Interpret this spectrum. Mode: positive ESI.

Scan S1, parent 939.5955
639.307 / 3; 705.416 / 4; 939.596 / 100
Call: [M+Na]+ of C56H84O10; best candidate, uncertain: CC(C)(C)c1cc(CCC(=O)OCC(CO)(COC(=O)CCc2cc(C(C)(C)C)c(O)c(C(C)(C)C)c2)COC(=O)CCc2cc(C(C)(C)C)c(O)c(C(C)(C)C)c2)cc(C(C)(C)C)c1O. Another ion of the same compound would help confirm this. Retention 9.9 min.
Annotated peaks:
  m/z 939.596 C56H84NaO10+ precursor
  m/z 705.416 C44H58NaO6+
  m/z 639.307 C34H48NaO10+

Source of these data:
Mass spectrometer: maXis
Sample: setting: bioreactor; treatment: Phenalanocholic acid; time: 1 h
Dataset: Bile Acid Bioreactor Samples
